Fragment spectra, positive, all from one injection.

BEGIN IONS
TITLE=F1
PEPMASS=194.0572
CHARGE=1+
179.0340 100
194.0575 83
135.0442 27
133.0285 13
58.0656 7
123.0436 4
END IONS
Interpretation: Likely calcium adduct ion: CaC4H14N2O4+. Eluted at 2.0 min.

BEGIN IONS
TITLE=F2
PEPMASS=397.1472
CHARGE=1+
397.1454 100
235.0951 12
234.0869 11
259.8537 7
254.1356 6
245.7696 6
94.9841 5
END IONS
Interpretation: Tentative composition C17H26NaO9+. Eluted at 1.9 min.
Candidates for C17H26O9 [M+Na]+, with the chance of each: Dihydrosyringin, COc1cc(CCCO)cc(OC)c1OC1OC(CO)C(O)C(O)C1O 17%; CCC(O)c1cc(OC)c(OC2OC(CO)C(O)C(O)C2O)c(OC)c1 9%; COc1cc(CCCO)cc(CO)c1OC1OC(CO)C(O)C(O)C1O 4%; something else 70%
Peaks: 397.1454 = C17H26NaO9+ (precursor); 235.0951 = C11H16NaO4+; 234.0869 = C11H15NaO4+•

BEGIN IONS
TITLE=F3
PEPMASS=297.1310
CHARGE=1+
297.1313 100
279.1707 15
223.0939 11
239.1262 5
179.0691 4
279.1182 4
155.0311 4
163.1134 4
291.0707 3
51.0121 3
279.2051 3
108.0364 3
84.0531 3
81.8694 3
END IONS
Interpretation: Tentative composition C13H22NaO6+. Eluted at 2.1 min.

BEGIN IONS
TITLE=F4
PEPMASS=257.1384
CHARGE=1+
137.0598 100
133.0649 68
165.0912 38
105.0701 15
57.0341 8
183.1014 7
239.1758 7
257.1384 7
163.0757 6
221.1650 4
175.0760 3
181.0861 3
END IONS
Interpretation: Tentatively 2-[4-(3-Hydroxypropyl)-2-methoxyphenoxy]-1,3-propanediol, COc1cc(CCCO)ccc1OC(CO)CO (C13H20O5, [M+H]+). Class: Phenol ethers. Eluted at 2.1 min.
Candidates for C13H20O5 [M+H]+, with the chance of each: 2-[4-(3-Hydroxypropyl)-2-methoxyphenoxy]-1,3-propanediol, COc1cc(CCCO)ccc1OC(CO)CO 65%; something else 35%
Peaks: 257.1384 = C13H21O5+ (precursor); 183.1014 = C10H15O3+; 165.0912 = C10H13O2+; 163.0757 = C10H11O2+; 137.0598 = C8H9O2+; 133.0649 = C9H9O+; 105.0701 = C8H9+; 57.0341 = C3H5O+

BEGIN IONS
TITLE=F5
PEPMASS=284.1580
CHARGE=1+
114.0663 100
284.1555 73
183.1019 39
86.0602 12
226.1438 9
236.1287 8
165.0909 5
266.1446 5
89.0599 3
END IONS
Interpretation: Fragments with one fitting formula: 114.0663 C4H8N3O+, 86.0602 C4H8NO+. Formula candidates: C11H23N3NaO4+ (score 0.31, explains 75%). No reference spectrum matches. Eluted at 2.1 min.

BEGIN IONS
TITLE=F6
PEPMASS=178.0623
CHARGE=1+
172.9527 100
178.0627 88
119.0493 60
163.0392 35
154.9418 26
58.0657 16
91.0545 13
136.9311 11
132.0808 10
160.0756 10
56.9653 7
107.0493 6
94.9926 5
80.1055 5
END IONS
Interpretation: Likely calcium adduct ion: CaC4H14N2O3+. Eluted at 2.0 min.

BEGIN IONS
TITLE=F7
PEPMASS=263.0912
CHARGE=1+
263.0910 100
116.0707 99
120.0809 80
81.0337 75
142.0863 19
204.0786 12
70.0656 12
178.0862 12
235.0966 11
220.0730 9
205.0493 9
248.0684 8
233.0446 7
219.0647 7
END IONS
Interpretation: Precursor loses CO to 235.0966. Fragments with one fitting formula: 142.0863 C7H12NO2+, 120.0809 C8H10N+, 116.0707 C5H10NO2+, 81.0337 C5H5O+, 70.0656 C4H8N+. No formula scored well. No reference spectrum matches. Eluted at 2.0 min.

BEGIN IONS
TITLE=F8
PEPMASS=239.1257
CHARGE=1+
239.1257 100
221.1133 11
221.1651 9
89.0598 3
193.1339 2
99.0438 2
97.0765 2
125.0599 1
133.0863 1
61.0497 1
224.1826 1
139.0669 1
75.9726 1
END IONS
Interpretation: Tentative composition C11H20NaO4+. Eluted at 1.9 min.

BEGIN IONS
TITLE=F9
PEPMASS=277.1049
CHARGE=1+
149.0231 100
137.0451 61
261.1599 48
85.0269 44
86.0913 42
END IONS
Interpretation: Tentative composition C13H18NaO5+. Eluted at 1.8 min.
Peaks: 149.0231 = C8H5O3+; 137.0451 = C4H9O5+; 85.0269 = C2H6NaO2+

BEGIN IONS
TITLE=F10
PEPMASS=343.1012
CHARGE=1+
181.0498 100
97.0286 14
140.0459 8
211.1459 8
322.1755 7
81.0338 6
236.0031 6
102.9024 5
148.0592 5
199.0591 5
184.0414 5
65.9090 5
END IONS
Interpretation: C15H19O9+; most likely C15H20O10 as [M+H-H2O]+. No structure assigned. A better scan would help confirm this. Eluted at 1.8 min.
Candidates for C15H20O10 [M+H-H2O]+, with the chance of each: COc1cc(C(=O)OCC2OC(O)C(O)C(O)C2O)cc(OC)c1O 28%; Benzoic acid + 1O, 2MeO, O-Hex, COc1cc(C(=O)OC2OC(CO)C(O)C(O)C2O)cc(OC)c1O 3%; something else 69%
Peaks: 181.0498 = C9H9O4+; 97.0286 = C5H5O2+; 81.0338 = C5H5O+

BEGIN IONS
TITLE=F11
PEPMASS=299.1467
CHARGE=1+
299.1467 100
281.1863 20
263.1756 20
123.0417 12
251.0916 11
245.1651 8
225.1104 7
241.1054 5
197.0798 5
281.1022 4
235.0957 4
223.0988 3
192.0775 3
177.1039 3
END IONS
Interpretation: No formula scored well. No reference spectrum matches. Eluted at 2.1 min.

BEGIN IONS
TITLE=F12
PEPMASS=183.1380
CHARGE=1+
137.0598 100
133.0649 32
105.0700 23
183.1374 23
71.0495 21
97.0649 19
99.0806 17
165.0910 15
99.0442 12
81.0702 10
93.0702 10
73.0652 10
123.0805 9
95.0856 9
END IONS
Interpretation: C11H19O2+; most likely C11H18O2 as [M+H]+. No structure assigned. Eluted at 2.1 min.

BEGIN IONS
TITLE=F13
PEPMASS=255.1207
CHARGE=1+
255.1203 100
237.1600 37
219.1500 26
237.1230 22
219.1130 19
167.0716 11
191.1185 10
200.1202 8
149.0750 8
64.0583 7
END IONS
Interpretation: Tentative composition C11H20NaO5+. A better scan would help confirm this. Eluted at 1.7 min.

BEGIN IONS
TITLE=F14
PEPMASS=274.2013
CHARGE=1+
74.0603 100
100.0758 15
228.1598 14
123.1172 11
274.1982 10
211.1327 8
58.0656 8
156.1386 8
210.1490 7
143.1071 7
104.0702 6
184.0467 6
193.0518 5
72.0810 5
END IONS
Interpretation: Precursor loses C2H6O to 228.1598. Formula candidates: C14H28NO4+ (score 0.81, explains 70%). Assuming C14H28NO4+: fragment formulas: 228.1598 C12H22NO3+, 211.1327 C12H19O3+, 210.1490 C12H20NO2+, 156.1386 C9H18NO+, 143.1071 C8H15O2+, 123.1172 C9H15+, 104.0702 C4H10NO2+, 100.0758 C5H10NO+, 74.0603 C3H8NO+, 72.0810 C4H10N+, 58.0656 C3H8N+. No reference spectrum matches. Eluted at 2.1 min.

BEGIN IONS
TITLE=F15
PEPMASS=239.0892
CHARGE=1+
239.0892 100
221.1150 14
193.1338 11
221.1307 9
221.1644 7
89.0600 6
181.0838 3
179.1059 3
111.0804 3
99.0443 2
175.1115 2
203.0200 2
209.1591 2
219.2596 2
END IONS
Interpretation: Composition C10H16NaO5+; not identified further. A better scan would help confirm this. Eluted at 2.0 min.

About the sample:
Sample origin: Homo sapiens
Mass spectrometer: Q Exactive
Study design: Swab samples from skin, nasal cavity, saliva and stool of a single patient with a Staphylococcus aureus device infection were profiled by untargeted metabolomics during bacteriophage therapy added to antibiotics. The design follows the patient over time to see whether metabolite profiles change during therapy.
Preparation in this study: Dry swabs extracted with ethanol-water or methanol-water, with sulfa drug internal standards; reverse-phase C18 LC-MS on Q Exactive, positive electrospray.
Material: skin swab
Clinical group: Staphylococcus aureus device infection
Treatment: bacteriophage therapy with antibiotics
Method: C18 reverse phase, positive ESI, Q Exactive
Time: day 2
Extract: ethanol-water (1:1)
Project: Bacteriophage
